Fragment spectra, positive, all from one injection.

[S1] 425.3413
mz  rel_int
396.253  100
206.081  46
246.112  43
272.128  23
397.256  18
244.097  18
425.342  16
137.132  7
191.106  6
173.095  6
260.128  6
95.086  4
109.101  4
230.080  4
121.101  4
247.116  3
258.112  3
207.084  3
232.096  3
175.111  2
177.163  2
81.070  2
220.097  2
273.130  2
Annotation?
Composition C29H45O2+; not identified further. A better scan would help confirm this. Much of the strong signal is not assigned to this ion. Elutes at 15.9 min.

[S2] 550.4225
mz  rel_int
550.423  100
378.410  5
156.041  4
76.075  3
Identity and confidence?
Tentatively the lipid LPE O-24:1 (C29H60NO6P, [M+H]+). A better scan would help confirm this. Estimated probability 0.61. Elutes at 15.9 min.
Peaks: 76.075: C3H10NO+ | 156.041: C3H11NO4P+ | 378.410: C26H52N+ | 550.423: C29H61NO6P+ precursor

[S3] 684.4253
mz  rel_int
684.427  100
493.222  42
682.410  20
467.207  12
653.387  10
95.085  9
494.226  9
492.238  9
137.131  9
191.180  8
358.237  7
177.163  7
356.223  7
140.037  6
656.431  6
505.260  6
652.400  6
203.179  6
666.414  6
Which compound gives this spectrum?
Mass differences fit H2O to 666.414, CO to 656.431, CH4O to 652.400. Small ions: 95.085 C7H11+. Elutes at 16.0 min.

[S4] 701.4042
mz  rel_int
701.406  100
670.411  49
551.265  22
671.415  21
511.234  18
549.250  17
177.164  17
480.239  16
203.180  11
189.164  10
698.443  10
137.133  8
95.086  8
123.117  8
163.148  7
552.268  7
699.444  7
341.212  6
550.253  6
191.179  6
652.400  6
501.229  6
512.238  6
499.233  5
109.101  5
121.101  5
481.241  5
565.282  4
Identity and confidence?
Small ions: 163.148 C12H19+, 123.117 C9H15+, 121.101 C9H13+, 109.101 C8H13+, 95.086 C7H11+. Elutes at 16.2 min.

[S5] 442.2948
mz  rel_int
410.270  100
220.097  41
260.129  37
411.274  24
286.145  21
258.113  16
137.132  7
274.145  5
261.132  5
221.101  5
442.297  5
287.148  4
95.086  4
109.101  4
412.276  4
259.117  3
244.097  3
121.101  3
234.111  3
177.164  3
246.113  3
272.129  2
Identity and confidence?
Ion C27H40NO4+, likely [M+H]+ of C27H39NO4; structure open. Estimated probability 0.75. Elutes at 16.3 min.
Peaks: 220.097: C12H14NO3+ | 258.113: C15H16NO3+ | 260.129: C15H18NO3+ | 274.145: C16H20NO3+ | 286.145: C17H20NO3+ | 410.270: C26H36NO3+ | 442.297: C27H40NO4+ precursor

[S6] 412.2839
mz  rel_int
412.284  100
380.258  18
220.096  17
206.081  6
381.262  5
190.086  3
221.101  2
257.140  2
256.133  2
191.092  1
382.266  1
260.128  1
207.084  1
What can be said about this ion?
Best ion formula, uncertain: C26H38NO3+. Estimated probability 0.67. Elutes at 16.3 min.
Peaks: 190.086: C11H12NO2+ | 206.081: C11H12NO3+ | 220.096: C12H14NO3+ | 256.133: C16H18NO2+ | 380.258: C25H34NO2+ | 412.284: C26H38NO3+ precursor

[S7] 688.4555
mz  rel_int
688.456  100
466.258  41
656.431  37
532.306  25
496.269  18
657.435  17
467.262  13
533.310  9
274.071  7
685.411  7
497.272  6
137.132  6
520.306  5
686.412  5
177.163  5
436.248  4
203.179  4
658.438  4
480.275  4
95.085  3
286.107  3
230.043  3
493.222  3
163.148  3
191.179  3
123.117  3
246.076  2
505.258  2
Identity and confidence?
Candidate ion formulas, none certain: C43H62NO6+, score 0.09. Mass differences fit CH4O to 656.431. Small ions: 163.148 C12H19+, 123.117 C9H15+, 95.085 C7H11+. Elutes at 16.4 min.

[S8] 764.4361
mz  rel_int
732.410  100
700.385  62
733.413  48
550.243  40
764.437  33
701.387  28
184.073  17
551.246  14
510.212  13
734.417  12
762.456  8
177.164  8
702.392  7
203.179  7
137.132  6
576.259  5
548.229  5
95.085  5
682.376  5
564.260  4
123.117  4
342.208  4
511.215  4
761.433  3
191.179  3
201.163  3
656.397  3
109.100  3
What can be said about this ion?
Mass differences fit CH4O to 732.410. Elutes at 16.5 min.

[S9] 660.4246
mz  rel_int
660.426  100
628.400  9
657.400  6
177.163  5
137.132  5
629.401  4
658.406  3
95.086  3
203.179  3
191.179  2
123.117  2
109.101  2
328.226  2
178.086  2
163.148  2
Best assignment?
Candidate ion formulas, none certain: C34H63NO9P+, score 0.14; C41H58NO6+, score 0.08. Mass differences fit CH4O to 628.400. Small ions: 163.148 C12H19+, 123.117 C9H15+, 109.101 C8H13+, 95.086 C7H11+. Elutes at 16.5 min.

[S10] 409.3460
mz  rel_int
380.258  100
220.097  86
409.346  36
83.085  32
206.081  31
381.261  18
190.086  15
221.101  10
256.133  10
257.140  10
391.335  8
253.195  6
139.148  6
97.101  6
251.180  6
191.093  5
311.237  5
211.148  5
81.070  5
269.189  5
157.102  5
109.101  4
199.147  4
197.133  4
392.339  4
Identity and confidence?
Composition C29H45O+; not identified further. A better scan would help confirm this. Much of the strong signal is not assigned to this ion. Elutes at 16.6 min.

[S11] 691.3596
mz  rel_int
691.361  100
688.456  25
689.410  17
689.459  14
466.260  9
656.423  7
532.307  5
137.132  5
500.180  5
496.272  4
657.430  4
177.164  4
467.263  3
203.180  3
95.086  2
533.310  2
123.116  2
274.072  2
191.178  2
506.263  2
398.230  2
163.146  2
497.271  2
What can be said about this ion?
Small ions: 123.116 C9H15+, 95.086 C7H11+. Elutes at 16.6 min.

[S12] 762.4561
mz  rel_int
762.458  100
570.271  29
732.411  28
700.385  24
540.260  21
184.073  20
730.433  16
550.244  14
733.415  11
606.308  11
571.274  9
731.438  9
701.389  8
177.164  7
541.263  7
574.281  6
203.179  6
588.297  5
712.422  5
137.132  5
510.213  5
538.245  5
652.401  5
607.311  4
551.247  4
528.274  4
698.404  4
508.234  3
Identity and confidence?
Mass differences fit CH4O to 730.433. Elutes at 16.7 min.

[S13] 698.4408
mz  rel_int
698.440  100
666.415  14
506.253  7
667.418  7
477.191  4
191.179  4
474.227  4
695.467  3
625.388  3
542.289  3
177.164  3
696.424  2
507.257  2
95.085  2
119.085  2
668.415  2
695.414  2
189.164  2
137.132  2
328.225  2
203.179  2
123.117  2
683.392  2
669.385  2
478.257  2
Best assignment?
Candidate ion formulas, none certain: C37H65NO9P+, score 0.22. Mass differences fit CH4O to 666.415. Small ions: 123.117 C9H15+, 119.085 C9H11+, 95.085 C7H11+. Elutes at 16.7 min.

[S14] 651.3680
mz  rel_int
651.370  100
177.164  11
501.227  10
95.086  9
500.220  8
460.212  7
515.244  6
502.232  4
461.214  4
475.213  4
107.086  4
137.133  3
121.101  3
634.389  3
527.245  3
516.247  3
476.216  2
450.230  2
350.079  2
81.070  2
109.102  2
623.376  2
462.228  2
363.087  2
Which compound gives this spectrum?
Small ions: 121.101 C9H13+, 109.102 C8H13+, 107.086 C8H11+, 95.086 C7H11+, 81.070 C6H9+. Elutes at 16.8 min.

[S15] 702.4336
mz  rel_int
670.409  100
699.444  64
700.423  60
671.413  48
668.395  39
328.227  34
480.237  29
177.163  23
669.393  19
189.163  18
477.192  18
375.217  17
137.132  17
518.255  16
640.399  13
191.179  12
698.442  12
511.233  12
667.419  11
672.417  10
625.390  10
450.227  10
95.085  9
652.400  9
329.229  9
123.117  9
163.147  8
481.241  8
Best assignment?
Mass differences fit CH4O to 670.409. Small ions: 163.147 C12H19+, 123.117 C9H15+, 95.085 C7H11+. Elutes at 16.9 min.

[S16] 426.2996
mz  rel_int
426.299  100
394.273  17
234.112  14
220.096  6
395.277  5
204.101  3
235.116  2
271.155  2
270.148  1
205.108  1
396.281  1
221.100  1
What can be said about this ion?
Best ion formula, uncertain: C27H40NO3+. Estimated probability 0.73. Elutes at 16.9 min.
Peaks: 204.101: C12H14NO2+ | 220.096: C12H14NO3+ | 234.112: C13H16NO3+ | 270.148: C17H20NO2+ | 394.273: C26H36NO2+ | 426.299: C27H40NO3+ precursor

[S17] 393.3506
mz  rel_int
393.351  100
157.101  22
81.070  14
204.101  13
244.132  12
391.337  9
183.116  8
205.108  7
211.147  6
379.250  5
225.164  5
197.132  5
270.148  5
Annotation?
Best ion formula, uncertain: C29H45+. Estimated probability 0.63. Elutes at 16.9 min.
Peaks: 81.070: C6H9+ | 157.101: C12H13+ | 183.116: C14H15+ | 197.132: C15H17+ | 211.147: C16H19+ | 225.164: C17H21+ | 393.351: C29H45+ precursor

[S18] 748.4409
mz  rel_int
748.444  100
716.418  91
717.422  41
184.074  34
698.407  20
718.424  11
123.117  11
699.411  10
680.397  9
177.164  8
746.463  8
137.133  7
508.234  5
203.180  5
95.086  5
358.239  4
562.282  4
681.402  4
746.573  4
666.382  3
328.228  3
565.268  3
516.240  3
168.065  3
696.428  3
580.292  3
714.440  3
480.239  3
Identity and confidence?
Candidate ion formulas, none certain: C37H67NO12P+, score 0.20. Small ions: 123.117 C9H15+, 95.086 C7H11+. Elutes at 17.0 min.

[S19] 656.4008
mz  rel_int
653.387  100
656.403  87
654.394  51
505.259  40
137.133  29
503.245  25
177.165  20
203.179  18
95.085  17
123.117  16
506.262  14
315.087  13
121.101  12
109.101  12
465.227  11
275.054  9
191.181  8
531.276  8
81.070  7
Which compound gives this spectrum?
Small ions: 123.117 C9H15+, 121.101 C9H13+, 109.101 C8H13+, 95.085 C7H11+, 81.070 C6H9+. Elutes at 17.0 min.

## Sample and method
Source: Ircinia (sponge)
Study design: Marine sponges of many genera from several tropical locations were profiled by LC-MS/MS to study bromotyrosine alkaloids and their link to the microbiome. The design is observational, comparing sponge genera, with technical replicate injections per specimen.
This injection: extract: dichloromethane-methanol (1:1); method: C18 reversed phase, positive ESI, Bruker ImpactII Qq-TOF; setting: Solomon Islands; material: frozen sponge tissue
Project: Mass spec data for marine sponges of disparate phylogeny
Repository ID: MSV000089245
